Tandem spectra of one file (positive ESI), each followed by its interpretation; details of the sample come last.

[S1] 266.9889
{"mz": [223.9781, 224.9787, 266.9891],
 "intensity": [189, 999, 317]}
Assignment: Likely inorganic or metal-containing ion. Estimated probability 0.80. Observed at 62.6 min.

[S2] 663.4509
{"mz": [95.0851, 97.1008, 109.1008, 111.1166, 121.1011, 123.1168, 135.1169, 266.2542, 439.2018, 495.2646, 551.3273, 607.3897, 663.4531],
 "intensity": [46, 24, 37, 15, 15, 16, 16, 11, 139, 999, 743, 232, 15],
 "ion": ["C7H11+", "", "", "", "", "", "", "", "C26H32O4P+", "C30H40O4P+ loss of C12H24", "C34H48O4P+ loss of C8H16", "C38H56O4P+ loss of C4H8", "C42H64O4P+ precursor"]}
Assignment: Likely Tris(2,4-di-tert-butylphenyl)phosphate, CC(C)(C)c1ccc(OP(=O)(Oc2ccc(C(C)(C)C)cc2C(C)(C)C)Oc2ccc(C(C)(C)C)cc2C(C)(C)C)c(C(C)(C)C)c1 or a close isomer (C42H63O4P, [M+H]+). Estimated probability 0.75. Observed at 64.7 min.
Possible structures for C42H63O4P [M+H]+ (probability): Tris(2,4-di-tert-butylphenyl)phosphate, CC(C)(C)c1ccc(OP(=O)(Oc2ccc(C(C)(C)C)cc2C(C)(C)C)Oc2ccc(C(C)(C)C)cc2C(C)(C)C)c(C(C)(C)C)c1 (0.40) | tris(3,5-ditert-butylphenyl) phosphate, CC(C)(C)c1cc(OP(=O)(Oc2cc(C(C)(C)C)cc(C(C)(C)C)c2)Oc2cc(C(C)(C)C)cc(C(C)(C)C)c2)cc(C(C)(C)C)c1 (0.04) | not listed (0.56)

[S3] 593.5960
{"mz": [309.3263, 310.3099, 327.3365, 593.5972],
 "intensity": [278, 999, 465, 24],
 "ion": ["C20H41N2+", "C20H40NO+", "C20H43N2O+", "C38H77N2O2+ precursor"]}
Assignment: Likely CCCCCCCCCCCCCCCCCC(=O)NCCNC(=O)CCCCCCCCCCCCCCCCC or a close isomer (C38H76N2O2, [M+H]+). Estimated probability 0.75. Observed at 62.9 min.
Possible structures for C38H76N2O2 [M+H]+ (probability): CCCCCCCCCCCCCCCCCC(=O)NCCNC(=O)CCCCCCCCCCCCCCCCC (0.75) | not listed (0.25)

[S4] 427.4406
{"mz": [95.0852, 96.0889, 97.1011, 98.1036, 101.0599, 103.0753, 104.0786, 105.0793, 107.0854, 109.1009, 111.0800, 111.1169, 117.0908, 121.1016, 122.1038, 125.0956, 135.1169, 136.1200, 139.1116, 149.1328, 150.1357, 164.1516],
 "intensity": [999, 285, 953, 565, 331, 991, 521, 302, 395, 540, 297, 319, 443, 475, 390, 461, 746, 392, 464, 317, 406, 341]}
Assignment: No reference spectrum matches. Formula: undetermined. Small ions: 149.1328 C11H17+, 139.1116 C9H15O+, 135.1169 C10H15+, 121.1016 C9H13+, 117.0908 C6H13O2+, 111.1169 C8H15+, 111.0800 C7H11O+, 109.1009 C8H13+, 107.0854 C8H11+, 103.0753 C5H11O2+, 101.0599 C5H9O2+, 97.1011 C7H13+, 95.0852 C7H11+. Observed at 64.0 min.

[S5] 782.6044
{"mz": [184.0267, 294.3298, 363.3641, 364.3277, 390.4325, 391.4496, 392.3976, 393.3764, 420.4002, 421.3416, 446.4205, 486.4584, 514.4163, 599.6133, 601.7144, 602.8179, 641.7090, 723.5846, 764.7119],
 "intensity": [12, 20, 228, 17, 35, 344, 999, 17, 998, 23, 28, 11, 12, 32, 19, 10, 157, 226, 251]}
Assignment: Tentative composition C45H85NO7P+. Observed at 62.5 min.

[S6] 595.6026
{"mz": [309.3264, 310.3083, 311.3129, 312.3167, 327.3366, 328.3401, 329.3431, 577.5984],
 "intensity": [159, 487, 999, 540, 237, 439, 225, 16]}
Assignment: Tentative composition C38H77N2O2+. What was isolated is the M+2 isotope of that ion. Observed at 62.9 min.

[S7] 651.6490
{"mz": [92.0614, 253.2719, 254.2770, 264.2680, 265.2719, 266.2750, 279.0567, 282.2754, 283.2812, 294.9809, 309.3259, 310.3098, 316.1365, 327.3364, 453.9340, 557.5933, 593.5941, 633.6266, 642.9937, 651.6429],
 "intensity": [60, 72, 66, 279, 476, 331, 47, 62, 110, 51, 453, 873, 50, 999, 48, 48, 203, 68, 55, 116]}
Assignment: Likely inorganic or metal-containing ion. This scan alone may not settle the call. Estimated probability 0.78. Observed at 62.9 min.

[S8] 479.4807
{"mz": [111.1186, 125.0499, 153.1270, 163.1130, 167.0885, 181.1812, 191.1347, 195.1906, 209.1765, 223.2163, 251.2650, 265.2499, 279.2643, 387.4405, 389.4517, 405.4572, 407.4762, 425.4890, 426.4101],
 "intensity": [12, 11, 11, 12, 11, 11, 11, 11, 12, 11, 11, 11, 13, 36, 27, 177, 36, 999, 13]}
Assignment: Tentative composition C32H63O2+. This scan alone may not settle the call. Much of the strong signal is not assigned to this ion. Observed at 63.9 min.

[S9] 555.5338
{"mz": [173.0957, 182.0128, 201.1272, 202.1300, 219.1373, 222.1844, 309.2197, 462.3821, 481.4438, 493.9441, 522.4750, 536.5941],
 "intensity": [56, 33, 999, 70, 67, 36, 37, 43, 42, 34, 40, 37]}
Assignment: Tentative composition C35H71O4+. This scan alone may not settle the call. Observed at 63.5 min.

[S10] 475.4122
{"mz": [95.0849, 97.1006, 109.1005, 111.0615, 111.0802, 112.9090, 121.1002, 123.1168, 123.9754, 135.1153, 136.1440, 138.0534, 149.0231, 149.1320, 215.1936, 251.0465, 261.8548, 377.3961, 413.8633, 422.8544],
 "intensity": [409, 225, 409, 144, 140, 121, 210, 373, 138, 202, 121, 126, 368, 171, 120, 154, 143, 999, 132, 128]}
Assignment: Tentative composition C31H55O3+. This scan alone may not settle the call. Observed at 62.4 min.

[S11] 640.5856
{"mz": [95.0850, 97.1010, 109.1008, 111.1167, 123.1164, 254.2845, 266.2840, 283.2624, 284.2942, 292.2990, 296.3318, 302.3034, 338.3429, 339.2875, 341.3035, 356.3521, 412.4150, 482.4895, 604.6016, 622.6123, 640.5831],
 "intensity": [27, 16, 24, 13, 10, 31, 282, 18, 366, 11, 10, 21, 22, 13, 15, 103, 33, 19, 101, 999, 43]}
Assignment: Composition C39H78NO5+; not identified further. Much of the strong signal is not assigned to this ion. Observed at 63.5 min.

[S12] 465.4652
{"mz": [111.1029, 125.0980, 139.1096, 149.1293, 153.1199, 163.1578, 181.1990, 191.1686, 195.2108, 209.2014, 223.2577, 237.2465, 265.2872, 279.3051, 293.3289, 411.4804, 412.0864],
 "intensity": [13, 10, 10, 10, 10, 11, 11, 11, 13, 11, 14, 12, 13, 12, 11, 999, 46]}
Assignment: Tentative composition C31H61O2+. This ion alone may not settle the call. Much of the strong signal is not assigned to this ion. Observed at 62.7 min.

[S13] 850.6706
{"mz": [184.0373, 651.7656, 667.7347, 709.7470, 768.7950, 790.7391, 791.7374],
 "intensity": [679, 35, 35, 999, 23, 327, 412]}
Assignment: Tentative composition C50H93NO7P+. This scan alone may not settle the call. Observed at 63.2 min.

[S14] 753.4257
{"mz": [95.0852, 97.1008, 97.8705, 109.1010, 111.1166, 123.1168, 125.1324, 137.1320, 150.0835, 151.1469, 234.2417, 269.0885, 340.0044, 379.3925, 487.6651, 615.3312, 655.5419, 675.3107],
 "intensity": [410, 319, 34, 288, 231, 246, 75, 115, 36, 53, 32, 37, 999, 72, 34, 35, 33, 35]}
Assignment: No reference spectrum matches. Formula: undetermined. Small ions: 137.1320 C10H17+, 125.1324 C9H17+, 123.1168 C9H15+, 111.1166 C8H15+, 109.1010 C8H13+, 97.1008 C7H13+, 95.0852 C7H11+. Observed at 64.2 min.

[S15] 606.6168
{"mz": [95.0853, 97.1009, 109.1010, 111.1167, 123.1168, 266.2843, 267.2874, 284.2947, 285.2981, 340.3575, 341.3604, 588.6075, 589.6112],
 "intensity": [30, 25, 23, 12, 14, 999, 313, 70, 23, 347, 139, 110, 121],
 "ion": ["", "", "", "", "", "C18H36N+", "", "C18H38NO+", "", "C22H46NO+", "", "C40H78NO+ loss of H2O", ""]}
Assignment: C40H80NO2+; most likely C40H79NO2 as [M+H]+. No structure assigned. Estimated probability 0.89. Observed at 64.2 min.
Possible structures for C40H79NO2 [M+H]+ (probability): N-[(E,2S,3R)-3-hydroxyoctadec-4-en-2-yl]docosanamide, CCCCCCCCCCCCCC=CC(O)C(C)NC(=O)CCCCCCCCCCCCCCCCCCCCC (0.30) | not listed (0.70)

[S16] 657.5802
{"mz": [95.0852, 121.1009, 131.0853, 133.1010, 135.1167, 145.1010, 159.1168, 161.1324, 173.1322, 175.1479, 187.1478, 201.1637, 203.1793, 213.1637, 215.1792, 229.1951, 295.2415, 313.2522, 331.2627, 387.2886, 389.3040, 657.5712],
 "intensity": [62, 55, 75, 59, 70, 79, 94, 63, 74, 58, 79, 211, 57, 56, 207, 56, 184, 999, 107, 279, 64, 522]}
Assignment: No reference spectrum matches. Candidate ion formulas, none certain: C43H77O4+ (100% of fragment height). The first would be C43H76O4 as [M+H]+. Under C43H77O4+: assigned ions: 389.3040 C25H41O3+, 387.2886 C25H39O3+, 331.2627 C22H35O2+, 313.2522 C22H33O+, 295.2415 C22H31+, 229.1951 C17H25+, 215.1792 C16H23+, 213.1637 C16H21+, 203.1793 C15H23+, 201.1637 C15H21+, 187.1478 C14H19+, 175.1479 C13H19+, 173.1322 C13H17+, 161.1324 C12H17+, 159.1168 C12H15+, 145.1010 C11H13+, 135.1167 C10H15+, 133.1010 C10H13+, 131.0853 C10H11+, 121.1009 C9H13+, 95.0852 C7H11+. Observed at 64.2 min.

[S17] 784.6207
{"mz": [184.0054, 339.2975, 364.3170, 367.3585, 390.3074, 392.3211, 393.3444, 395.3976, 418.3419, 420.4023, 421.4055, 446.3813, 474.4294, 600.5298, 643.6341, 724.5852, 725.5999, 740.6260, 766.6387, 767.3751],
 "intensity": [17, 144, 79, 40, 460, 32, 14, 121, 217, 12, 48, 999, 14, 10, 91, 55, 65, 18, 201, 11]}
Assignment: Composition C45H87NO7P+; not identified further. This scan alone may not settle the call. Observed at 63.3 min.

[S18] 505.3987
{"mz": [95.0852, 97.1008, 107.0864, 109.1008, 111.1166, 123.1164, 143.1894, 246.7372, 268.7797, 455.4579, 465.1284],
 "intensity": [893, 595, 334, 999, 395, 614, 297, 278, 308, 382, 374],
 "ion": ["C7H11+", "C7H13+", "", "C8H13+", "C8H15+", "C9H15+", "", "", "", "", ""]}
Assignment: Tentative composition C30H53N2O4+. Estimated probability 0.71. Observed at 62.6 min.
Possible structures (probability): CC(=O)OC1CCC2(C)C3CCC4(C)C(C(C)CCCC(C)C)CCC4C3CC3C(=O)ONC32C1 as [M+NH4]+ (0.09) | bis(3-cyclohexyl-3-pentylazetidin-1-yl), CCCCCC1(C2CCCCC2)CN(OC(=O)C(=O)ON2CC(CCCCC)(C3CCCCC3)C2)C1 as [M+H]+ (0.04) | not listed (0.87)

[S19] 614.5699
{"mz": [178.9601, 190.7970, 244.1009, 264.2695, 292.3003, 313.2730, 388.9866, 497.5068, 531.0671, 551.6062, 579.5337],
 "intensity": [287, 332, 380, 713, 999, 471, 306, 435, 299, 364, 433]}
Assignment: Composition C37H76NO5+; not identified further. Observed at 63.4 min.

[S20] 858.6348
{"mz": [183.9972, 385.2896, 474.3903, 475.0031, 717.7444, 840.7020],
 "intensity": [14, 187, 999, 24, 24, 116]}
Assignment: Composition C51H89NO7P+; not identified further. This scan alone may not settle the call. Observed at 63.1 min.

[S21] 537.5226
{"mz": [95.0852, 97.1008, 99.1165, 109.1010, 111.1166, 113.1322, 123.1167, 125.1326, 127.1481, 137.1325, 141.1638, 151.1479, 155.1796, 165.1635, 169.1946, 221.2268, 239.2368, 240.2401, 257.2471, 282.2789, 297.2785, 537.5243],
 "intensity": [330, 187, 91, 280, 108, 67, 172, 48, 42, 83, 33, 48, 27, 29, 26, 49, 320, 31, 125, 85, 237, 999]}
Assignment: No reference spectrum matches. Candidate ion formulas, none certain: C35H69O3+ (93% of fragment height). The first would be C35H68O3 as [M+H]+. Under C35H69O3+: assigned ions: 297.2785 C19H37O2+, 257.2471 C16H33O2+, 239.2368 C16H31O+, 221.2268 C16H29+, 169.1946 C12H25+, 165.1635 C12H21+, 155.1796 C11H23+, 151.1479 C11H19+, 141.1638 C10H21+, 137.1325 C10H17+, 127.1481 C9H19+, 125.1326 C9H17+, 123.1167 C9H15+, 113.1322 C8H17+, 111.1166 C8H15+, 109.1010 C8H13+, 99.1165 C7H15+, 97.1008 C7H13+, 95.0852 C7H11+. Observed at 63.4 min.

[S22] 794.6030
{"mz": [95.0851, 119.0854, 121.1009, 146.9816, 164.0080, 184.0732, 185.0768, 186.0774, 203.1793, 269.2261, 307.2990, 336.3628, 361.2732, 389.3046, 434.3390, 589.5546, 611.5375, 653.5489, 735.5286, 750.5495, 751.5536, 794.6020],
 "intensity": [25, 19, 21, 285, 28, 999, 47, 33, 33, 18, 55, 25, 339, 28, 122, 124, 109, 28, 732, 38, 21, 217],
 "ion": ["", "", "", "", "", "C5H15NO4P+", "", "", "", "", "C21H39O+", "", "C23H37O3+", "", "C23H49NO4P+", "C39H73O3+", "C41H71O3+ loss of C5H14NO4P", "", "C43H76O7P+ loss of C3H9N", "", "", "C46H85NO7P+ precursor"]}
Assignment: Probably PC O-38:5, C46H84NO7P, as [M+H]+. Estimated probability 0.88. Observed at 62.7 min.

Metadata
Organism: Homo sapiens
Instrument: LTQ Orbitrap Velos
Study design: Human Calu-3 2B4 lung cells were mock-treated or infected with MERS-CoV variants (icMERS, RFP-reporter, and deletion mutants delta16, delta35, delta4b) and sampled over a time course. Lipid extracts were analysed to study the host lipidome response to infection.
Sample metadata: time: 7 hours; treatment: MERS-CoV delta4b mutant infection; material: Calu-3 2B4 cells; method: lipidomics, positive mode
Dataset: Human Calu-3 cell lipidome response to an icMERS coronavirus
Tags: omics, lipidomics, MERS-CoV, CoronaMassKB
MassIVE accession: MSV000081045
